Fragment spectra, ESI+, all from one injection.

{"spectrumId": "F1", "pepmass": 161.1084, "mz": [91.0556, 115.0541, 117.0687, 143.0742, 144.0813, 145.0838, 155.0600], "height": [47, 179, 236, 476, 999, 106, 125], "ion": ["C7H7+", "C9H7+", "", "C10H9N+•", "C10H10N+", "", ""]}
[M+H]+ of C10H12N2, probably Tryptamine, NCCc1c[nH]c2ccccc12. Class: Indoles and derivatives. Elutes at 2.3 min.
Ranked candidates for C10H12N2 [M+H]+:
- 83% Tryptamine, NCCc1c[nH]c2ccccc12
- 17% other

{"spectrumId": "F2", "pepmass": 329.2815, "mz": [95.0866, 97.0763, 115.0873, 116.0709, 133.0982, 197.1912, 214.2167, 293.2593, 311.2710, 312.2542, 313.2559], "height": [85, 78, 999, 667, 103, 53, 69, 84, 41, 327, 62], "ion": ["C7H11+", "C5H9N2+", "C5H11N2O+", "C5H10NO2+", "C5H13N2O2+", "C13H25O+", "", "C18H33N2O+", "C18H35N2O2+", "C18H34NO3+", ""]}
C18H37N2O3+; most likely C18H36N2O3 as [M+H]+. No structure assigned. Class: Carboxylic acids and derivatives. Elutes at 5.6 min.
Ranked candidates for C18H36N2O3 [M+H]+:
- 30% Ornithine-C13:0, CCCCCCCCCCCCC(=O)NC(CCCN)C(=O)O
- 70% other

{"spectrumId": "F3", "pepmass": 329.2810, "mz": [85.1004, 95.0858, 97.0768, 109.0998, 115.0874, 116.0712, 117.0763, 123.0818, 133.0977, 214.2179, 293.2598, 312.2547, 313.2597, 329.2792], "height": [52, 105, 41, 64, 999, 639, 74, 62, 109, 74, 60, 266, 83, 43], "ion": ["", "C7H11+", "C5H9N2+", "", "C5H11N2O+", "C5H10NO2+", "", "C8H11O+", "C5H13N2O2+", "C13H28NO+", "C18H33N2O+", "C18H34NO3+", "", "C18H37N2O3+ precursor"]}
C18H37N2O3+; most likely C18H36N2O3 as [M+H]+. No structure assigned. Class: Carboxylic acids and derivatives. Elutes at 5.6 min.
Ranked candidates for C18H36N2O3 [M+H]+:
- 30% Ornithine-C13:0, CCCCCCCCCCCCC(=O)NC(CCCN)C(=O)O
- 70% other

{"spectrumId": "F4", "pepmass": 437.2151, "mz": [120.0110, 122.0280, 151.9838, 153.9795, 154.0008, 178.0008, 195.0271, 197.1911, 241.0313, 270.1896, 316.1950, 317.1982, 318.2075, 437.2134], "height": [155, 315, 633, 72, 69, 77, 85, 78, 516, 68, 999, 189, 93, 80], "ion": ["", "C3H8NO2S+", "C3H6NO2S2+", "C6H4NS2+", "C3H8NO2S2+", "C5H8NO2S2+", "", "C13H25O+", "", "C15H28NOS+", "C16H30NO3S+", "", "C19H28NO3+", "C19H37N2O5S2+ precursor"]}
[M+H]+ of C19H36N2O5S2; probably CCCCCCCCCCCCC(=O)NC(CSSCC(N)C(=O)O)C(=O)O or a near isomer. Class: Carboxylic acids and derivatives. Elutes at 5.9 min.
Ranked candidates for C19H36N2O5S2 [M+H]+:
- 73% CCCCCCCCCCCCC(=O)NC(CSSCC(N)C(=O)O)C(=O)O
- 27% other

{"spectrumId": "F5", "pepmass": 405.2754, "mz": [81.0682, 123.0819, 128.0503, 139.0068, 146.0625, 148.0757, 174.0557, 175.0596, 191.0802, 387.2651, 388.2706], "height": [54, 100, 58, 49, 96, 191, 754, 127, 103, 999, 369], "ion": ["", "C8H11O+", "C9H6N+", "", "", "C9H10NO+", "C10H8NO2+", "", "", "C23H35N2O3+", ""]}
Tentative composition C23H37N2O4+. Elutes at 7.3 min.

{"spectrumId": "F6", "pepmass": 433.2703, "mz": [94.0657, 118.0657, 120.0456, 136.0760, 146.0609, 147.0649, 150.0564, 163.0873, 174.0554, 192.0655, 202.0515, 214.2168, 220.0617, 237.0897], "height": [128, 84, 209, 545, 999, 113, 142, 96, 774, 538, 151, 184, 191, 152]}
Low-mass fragments fit 118.0657 C8H8N+, 94.0657 C6H8N+. Formula: undetermined. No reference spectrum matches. Elutes at 7.4 min.

{"spectrumId": "F7", "pepmass": 346.2419, "mz": [95.0866, 102.0558, 104.0535, 109.1015, 133.0323, 134.0352, 150.0590, 151.0622, 222.2212, 252.2332, 298.2391, 299.2420], "height": [80, 122, 710, 44, 999, 56, 999, 47, 72, 139, 405, 71], "ion": ["C7H11+", "C4H8NO2+", "C4H10NS+", "C8H13+", "C5H9O2S+", "", "C5H12NO2S+", "", "", "C16H30NO+", "C17H32NO3+", ""]}
C18H36NO3S+; most likely C18H35NO3S as [M+H]+. No structure assigned. Class: Carboxylic acids and derivatives. Elutes at 7.5 min.
Ranked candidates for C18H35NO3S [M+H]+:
- 11% Met-C13:0, CCCCCCCCCCCCC(=O)NC(CCSC)C(=O)O (in silico)
- 89% other

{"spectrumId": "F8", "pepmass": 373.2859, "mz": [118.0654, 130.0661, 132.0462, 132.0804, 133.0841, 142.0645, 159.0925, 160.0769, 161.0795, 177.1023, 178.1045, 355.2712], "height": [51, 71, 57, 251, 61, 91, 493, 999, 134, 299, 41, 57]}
Low-mass fragments fit 159.0925 C10H11N2+, 130.0661 C9H8N+, 118.0654 C8H8N+. Tentative formulas, best first: C23H37N2O2+ (44% of fragment height). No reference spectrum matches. Elutes at 8.0 min.

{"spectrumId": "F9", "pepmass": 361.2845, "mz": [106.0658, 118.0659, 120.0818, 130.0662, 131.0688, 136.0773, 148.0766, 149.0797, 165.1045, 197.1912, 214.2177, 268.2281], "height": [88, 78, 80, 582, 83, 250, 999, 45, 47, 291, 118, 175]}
Low-mass fragments fit 130.0662 C9H8N+, 120.0818 C8H10N+, 118.0659 C8H8N+, 106.0658 C7H8N+. Formula: undetermined. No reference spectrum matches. Elutes at 8.1 min.

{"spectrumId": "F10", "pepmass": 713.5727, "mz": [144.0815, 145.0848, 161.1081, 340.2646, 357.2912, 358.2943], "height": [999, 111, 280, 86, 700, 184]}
The ion at 357.2912 would be the monomer if this is a proton-bound dimer. Low-mass fragments fit 161.1081 C10H13N2+, 144.0815 C10H10N+. Formula: undetermined. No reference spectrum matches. Elutes at 8.3 min.

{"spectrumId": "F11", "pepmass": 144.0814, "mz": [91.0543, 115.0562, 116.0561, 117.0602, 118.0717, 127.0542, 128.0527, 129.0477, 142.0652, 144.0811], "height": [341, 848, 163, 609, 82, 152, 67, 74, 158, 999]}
Tentative composition C10H10N+. Possibly formed in the source. Elutes at 8.3 min.

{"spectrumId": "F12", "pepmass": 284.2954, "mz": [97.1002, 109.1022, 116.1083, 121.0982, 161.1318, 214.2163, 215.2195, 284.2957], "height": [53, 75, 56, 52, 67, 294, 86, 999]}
Low-mass fragments fit 116.1083 C6H14NO+. Formula: undetermined. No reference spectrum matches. Elutes at 8.8 min.

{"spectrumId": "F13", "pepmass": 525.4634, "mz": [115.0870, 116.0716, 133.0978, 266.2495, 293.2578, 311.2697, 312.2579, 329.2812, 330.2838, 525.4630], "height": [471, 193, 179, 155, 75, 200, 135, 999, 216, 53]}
Low-mass fragments fit 133.0978 C5H13N2O2+, 116.0716 C5H10NO2+, 115.0870 C5H11N2O+. Tentative formulas, best first: C31H61N2O4+ (62% of fragment height). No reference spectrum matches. Elutes at 9.3 min.

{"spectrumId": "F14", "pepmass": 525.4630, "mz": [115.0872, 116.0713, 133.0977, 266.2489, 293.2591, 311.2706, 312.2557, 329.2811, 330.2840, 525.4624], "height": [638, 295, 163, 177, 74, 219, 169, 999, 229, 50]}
Tentative formulas, best first: C31H61N2O4+ (81% of fragment height). The first would be C31H60N2O4 as [M+H]+. Assuming C31H61N2O4+: fragment formulas: 329.2811 C18H37N2O3+, 312.2557 C18H34NO3+, 311.2706 C18H35N2O2+, 293.2591 C18H33N2O+, 266.2489 C17H32NO+, 133.0977 C5H13N2O2+, 116.0713 C5H10NO2+, 115.0872 C5H11N2O+. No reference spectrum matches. Elutes at 9.3 min.

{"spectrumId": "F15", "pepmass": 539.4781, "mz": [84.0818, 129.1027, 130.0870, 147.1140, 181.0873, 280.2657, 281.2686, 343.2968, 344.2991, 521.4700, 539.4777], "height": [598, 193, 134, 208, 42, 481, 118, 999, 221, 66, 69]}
Tentative formulas, best first: C32H63N2O4+ (71% of fragment height). The first would be C32H62N2O4 as [M+H]+. Assuming C32H63N2O4+: main product ions: 521.4700 C32H61N2O3+, 343.2968 C19H39N2O3+, 280.2657 C18H34NO+, 181.0873 C10H13O3+, 147.1140 C6H15N2O2+, 130.0870 C6H12NO2+, 129.1027 C6H13N2O+, 84.0818 C5H10N+. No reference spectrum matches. Elutes at 9.4 min.

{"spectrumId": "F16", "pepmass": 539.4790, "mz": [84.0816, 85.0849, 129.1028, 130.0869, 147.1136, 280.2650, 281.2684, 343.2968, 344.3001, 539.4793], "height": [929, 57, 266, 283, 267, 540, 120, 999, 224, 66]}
Tentative formulas, best first: C32H63N2O4+ (78% of fragment height). The first would be C32H62N2O4 as [M+H]+. Assuming C32H63N2O4+: assigned ions: 343.2968 C19H39N2O3+, 280.2650 C18H34NO+, 147.1136 C6H15N2O2+, 130.0869 C6H12NO2+, 129.1028 C6H13N2O+, 84.0816 C5H10N+. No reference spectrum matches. Elutes at 9.4 min.

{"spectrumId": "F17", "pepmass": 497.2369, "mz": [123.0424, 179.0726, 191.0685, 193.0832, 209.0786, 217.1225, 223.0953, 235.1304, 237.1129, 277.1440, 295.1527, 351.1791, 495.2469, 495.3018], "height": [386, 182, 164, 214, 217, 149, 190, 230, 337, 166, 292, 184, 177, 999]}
Neutral losses: C6H10O4 to 351.1791. Formula: undetermined. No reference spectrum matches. Elutes at 9.7 min.

{"spectrumId": "F18", "pepmass": 439.1955, "mz": [123.0416, 123.0825, 179.0668, 181.0886, 195.1001, 197.0792, 209.0789, 223.0975, 225.0759, 237.1130, 251.0906, 267.1182, 295.1534, 437.2339], "height": [999, 267, 341, 410, 602, 548, 333, 271, 275, 455, 318, 587, 320, 738], "ion": ["", "", "", "", "C9H16NaO3+", "C8H14NaO4+", "C9H14NaO4+", "C12H15O4+", "", "C13H17O4+", "C11H16NaO5+", "", "C14H24NaO5+", ""]}
Tentative composition C20H32NaO9+. The call may need more than this one scan. Elutes at 10.1 min.

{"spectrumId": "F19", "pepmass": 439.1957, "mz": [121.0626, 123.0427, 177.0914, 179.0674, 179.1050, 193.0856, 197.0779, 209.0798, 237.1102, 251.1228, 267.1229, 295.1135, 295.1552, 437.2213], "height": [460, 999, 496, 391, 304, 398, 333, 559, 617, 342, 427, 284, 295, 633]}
Formula: undetermined. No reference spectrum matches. Elutes at 10.3 min.

{"spectrumId": "F20", "pepmass": 497.2362, "mz": [123.0422, 137.0595, 177.0888, 181.0834, 193.0869, 195.0988, 197.0808, 209.0784, 237.1110, 239.0895, 251.1267, 253.1079, 295.1486, 495.2537], "height": [999, 357, 256, 574, 274, 412, 310, 390, 599, 237, 374, 240, 320, 410], "ion": ["", "", "C9H14NaO2+", "", "C11H13O3+", "", "", "", "C11H18NaO4+", "C10H16NaO5+", "C12H20NaO4+", "C13H17O5+", "", ""]}
Tentative composition C23H38NaO10+. This scan alone may not settle the call. Elutes at 10.3 min.

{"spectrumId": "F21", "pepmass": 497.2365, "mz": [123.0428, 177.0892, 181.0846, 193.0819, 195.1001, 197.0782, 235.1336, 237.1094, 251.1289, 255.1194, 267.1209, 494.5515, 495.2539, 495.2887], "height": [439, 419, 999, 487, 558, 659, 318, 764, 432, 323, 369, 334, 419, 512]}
Tentative composition C23H38NaO10+. This scan alone may not settle the call. Elutes at 10.4 min.

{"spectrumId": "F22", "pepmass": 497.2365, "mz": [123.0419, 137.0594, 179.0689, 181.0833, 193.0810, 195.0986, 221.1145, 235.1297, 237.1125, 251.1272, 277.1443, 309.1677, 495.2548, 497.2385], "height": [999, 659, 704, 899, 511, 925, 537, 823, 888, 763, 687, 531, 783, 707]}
Tentative composition C23H38NaO10+. Elutes at 10.4 min.

{"spectrumId": "F23", "pepmass": 497.2376, "mz": [123.0418, 137.0576, 179.0693, 181.0825, 193.0805, 195.1022, 197.0800, 221.1152, 223.0932, 235.1304, 237.1120, 279.1200, 309.1711, 495.2229], "height": [999, 738, 666, 451, 331, 463, 449, 353, 447, 405, 628, 359, 315, 347], "ion": ["", "C6H10NaO2+", "C8H12NaO3+", "", "", "C11H15O3+", "C8H14NaO4+", "C11H18NaO3+", "", "", "C11H18NaO4+", "", "C17H25O5+", ""]}
C23H38NaO10+; most likely C23H38O10 as [M+Na]+. No structure assigned. This scan alone may not settle the call. Elutes at 10.6 min.

{"spectrumId": "F24", "pepmass": 383.1693, "mz": [121.0637, 123.0424, 137.0581, 177.0889, 179.0713, 181.0847, 209.0784, 221.1185, 237.1115, 255.1220, 267.1232, 323.1423, 381.1526, 381.1913], "height": [725, 999, 708, 472, 448, 756, 798, 486, 978, 933, 423, 472, 496, 784], "ion": ["C6H10NaO+", "", "C6H10NaO2+", "C9H14NaO2+", "C10H11O3+", "C8H14NaO3+", "", "C13H17O3+", "C11H18NaO4+", "C11H20NaO5+", "C14H19O5+", "", "", ""]}
C17H28NaO8+; most likely C17H28O8 as [M+Na]+. No structure assigned. Elutes at 10.7 min.

{"spectrumId": "F25", "pepmass": 453.2090, "mz": [123.0428, 165.0524, 181.0865, 195.1015, 197.0805, 209.0789, 249.1109, 265.1035, 267.1225, 293.1417, 295.1494, 365.2002, 451.1931, 451.2362], "height": [999, 348, 617, 427, 403, 683, 366, 422, 493, 398, 393, 348, 353, 601], "ion": ["", "C7H10NaO3+", "C10H13O3+", "", "C8H14NaO4+", "C9H14NaO4+", "C12H18NaO4+", "", "C12H20NaO5+", "", "", "", "", ""]}
Tentative composition C21H34NaO9+. This scan alone may not settle the call. Elutes at 10.8 min.

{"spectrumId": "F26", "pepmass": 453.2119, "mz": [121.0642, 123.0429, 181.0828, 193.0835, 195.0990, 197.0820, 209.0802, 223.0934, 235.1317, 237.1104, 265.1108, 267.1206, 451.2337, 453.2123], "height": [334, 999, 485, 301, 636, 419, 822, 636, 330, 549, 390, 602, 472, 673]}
C21H34NaO9+; most likely C21H34O9 as [M+Na]+. No structure assigned. Elutes at 10.8 min.

{"spectrumId": "F27", "pepmass": 453.2105, "mz": [123.0440, 177.0892, 193.0873, 209.0811, 211.0950, 237.1109, 253.1031, 265.1062, 265.1405, 267.1202, 281.1006, 295.1576, 323.1433, 451.2677], "height": [999, 335, 487, 878, 326, 754, 405, 650, 315, 667, 338, 506, 383, 405], "ion": ["", "C9H14NaO2+", "C11H13O3+", "C11H13O4+", "C9H16NaO4+", "C11H18NaO4+", "", "C12H18NaO5+", "", "", "C12H18NaO6+", "", "", ""]}
Tentative composition C21H34NaO9+. Elutes at 10.9 min.

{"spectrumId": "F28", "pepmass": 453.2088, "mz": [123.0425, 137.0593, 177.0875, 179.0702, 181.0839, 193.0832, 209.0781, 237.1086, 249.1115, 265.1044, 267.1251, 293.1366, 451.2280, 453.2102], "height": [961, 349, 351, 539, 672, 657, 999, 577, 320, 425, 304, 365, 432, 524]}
Tentative composition C21H34NaO9+. This scan alone may not settle the call. Elutes at 11.0 min.

{"spectrumId": "F29", "pepmass": 453.2090, "mz": [123.0412, 177.0894, 179.0678, 181.0850, 207.0966, 209.0804, 221.1161, 223.0970, 265.1051, 267.1208, 295.1487, 323.1467, 451.2898, 453.2069], "height": [999, 293, 385, 317, 462, 699, 385, 610, 387, 413, 345, 350, 370, 317], "ion": ["", "C9H14NaO2+", "", "C8H14NaO3+", "", "C9H14NaO4+", "C11H18NaO3+", "C12H15O4+", "C12H18NaO5+", "C12H20NaO5+", "", "", "", "C21H34NaO9+ precursor"]}
C21H34NaO9+; most likely C21H34O9 as [M+Na]+. No structure assigned. Elutes at 11.2 min.

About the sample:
MS platform: maXis
This injection: material: synthetic N-acyl amide mixture from C13:0 fatty acid; run type: standard; method: LC-MS/MS positive mode, maXis Q-ToF
Study: Synthetic mixtures of acyl amides
Keywords: acyl amides, lipid
